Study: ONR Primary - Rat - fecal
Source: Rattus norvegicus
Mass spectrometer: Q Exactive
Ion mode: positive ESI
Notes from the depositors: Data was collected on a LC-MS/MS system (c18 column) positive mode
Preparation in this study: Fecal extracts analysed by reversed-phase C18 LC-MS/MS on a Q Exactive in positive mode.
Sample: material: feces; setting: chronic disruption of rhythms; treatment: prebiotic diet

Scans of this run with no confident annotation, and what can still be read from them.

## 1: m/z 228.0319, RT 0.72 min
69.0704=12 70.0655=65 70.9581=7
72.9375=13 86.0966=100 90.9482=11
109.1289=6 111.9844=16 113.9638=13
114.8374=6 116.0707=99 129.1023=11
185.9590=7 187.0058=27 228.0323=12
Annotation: Probably not a sample metabolite as such: iron adduct ion, FeC8H14NO3+. A better scan would help confirm this.

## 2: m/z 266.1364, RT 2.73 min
52.9058=4 59.9930=4 84.9602=6
86.0425=5 147.0814=8(C10H11O+) 177.1028=6
234.1101=100(C11H17NNaO3+ (loss of CH4O)) 248.1263=8(C12H19NNaO3+ (loss of H2O)) 266.1380=59(precursor)
Annotation: Best ion formula, uncertain: C12H21NNaO4+.

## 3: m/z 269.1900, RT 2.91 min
69.0703=8(C5H9+) 81.0702=10(C6H9+) 95.0857=11(C7H11+)
109.0646=7(C7H9O+) 109.1012=7(C8H13+) 113.0602=10
119.0858=9(C9H11+) 131.0860=10(C10H11+) 143.0869=8
145.1016=14(C11H13+) 159.1168=11(C12H15+) 163.1118=10(C11H15O+)
169.1015=12(C13H13+) 187.1122=35(C13H15O+ (loss of C6H10)) 191.1062=10
197.1331=11(C15H17+ (loss of C4H8O)) 205.1226=8 208.1217=8
209.1332=31(C16H17+ (loss of C3H8O)) 210.1497=12 211.1494=21(C16H19+ (loss of C3H6O))
215.1078=23 223.1476=10(C17H19+ (loss of C2H6O)) 225.1638=9(C17H21+ (loss of C2H4O))
233.1169=13 250.1686=10 251.1796=15(C19H23+ (loss of H2O))
269.1902=100(precursor)
Annotation: Best ion formula, uncertain: C19H25O+.

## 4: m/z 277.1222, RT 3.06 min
58.9850=2 58.9952=3 67.0550=3
83.0141=3 97.0650=6(C6H9O+) 105.0702=4
107.0857=24(C8H11+) 113.0598=6(C6H9O2+) 121.0643=3
124.0760=4 135.0802=22(C9H11O+) 145.1019=3
163.0757=100(C10H11O2+) 171.1162=5 181.0868=31
213.1277=17 231.1379=4 241.1227=6
259.1335=12 277.1200=42(precursor)
Annotation: Best ion formula, uncertain: C19H17O2+. A better scan would help confirm this.

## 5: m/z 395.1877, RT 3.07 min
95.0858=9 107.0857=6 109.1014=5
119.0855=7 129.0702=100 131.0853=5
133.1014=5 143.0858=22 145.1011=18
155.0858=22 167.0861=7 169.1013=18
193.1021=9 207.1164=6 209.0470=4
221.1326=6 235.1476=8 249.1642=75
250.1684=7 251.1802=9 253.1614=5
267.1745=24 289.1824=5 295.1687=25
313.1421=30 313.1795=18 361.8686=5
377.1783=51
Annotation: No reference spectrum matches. No formula scored well. Neutral losses: H2O to 377.1783. Low-mass fragments fit 169.1013 C13H13+, 155.0858 C12H11+, 145.1011 C11H13+, 143.0858 C11H11+, 133.1014 C10H13+, 131.0853 C10H11+, 129.0702 C10H9+, 119.0855 C9H11+, 109.1014 C8H13+, 107.0857 C8H11+, 95.0858 C7H11+.

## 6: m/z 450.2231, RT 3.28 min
64.0073=5 70.0655=14(C4H8N+) 72.0812=100(C4H10N+)
86.0966=36(C5H12N+) 108.0808=10(C7H10N+) 120.0812=26(C8H10N+)
126.0555=5(C6H8NO2+) 135.1170=8(C10H15+) 136.0392=7(C7H6NO2+)
136.0756=9(C8H10NO+) 143.1185=7(C7H15N2O+) 164.0708=43(C9H10NO2+)
171.1136=12(C8H15N2O2+) 178.1233=9(C11H16NO+) 182.0815=14(C9H12NO3+)
190.0499=22(C10H8NO3+) 195.1491=26(C11H19N2O+) 218.0459=25(C11H8NO4+)
236.0571=22 254.0663=35(C11H12NO6+) 307.1276=23
325.1394=89(C15H21N2O6+) 327.1219=7(C19H19O5+) 334.0510=7
391.7400=6
Annotation: C22H32N3O7+; most likely C22H31N3O7 as [M+H]+. No structure assigned.

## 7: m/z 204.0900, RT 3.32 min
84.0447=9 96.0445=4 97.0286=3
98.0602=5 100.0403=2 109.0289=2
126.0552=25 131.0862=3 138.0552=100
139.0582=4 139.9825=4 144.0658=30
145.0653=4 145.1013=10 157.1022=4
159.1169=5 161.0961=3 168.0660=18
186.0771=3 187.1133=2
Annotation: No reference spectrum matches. No formula scored well. Low-mass fragments fit 138.0552 C7H8NO2+, 98.0602 C5H8NO+, 84.0447 C4H6NO+.

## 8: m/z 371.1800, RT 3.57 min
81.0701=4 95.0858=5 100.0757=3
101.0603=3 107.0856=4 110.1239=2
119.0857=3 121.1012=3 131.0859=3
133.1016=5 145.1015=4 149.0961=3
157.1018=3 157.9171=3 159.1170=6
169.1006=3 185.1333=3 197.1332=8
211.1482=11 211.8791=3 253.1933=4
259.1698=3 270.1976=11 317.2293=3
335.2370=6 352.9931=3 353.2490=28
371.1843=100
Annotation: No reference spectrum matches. No formula scored well. Low-mass fragments fit 169.1006 C13H13+, 159.1170 C12H15+, 157.1018 C12H13+, 149.0961 C10H13O+, 145.1015 C11H13+, 133.1016 C10H13+, 131.0859 C10H11+, 121.1012 C9H13+, 119.0857 C9H11+, 107.0856 C8H11+, 101.0603 C5H9O2+, 100.0757 C5H10NO+, 95.0858 C7H11+, 81.0701 C6H9+.
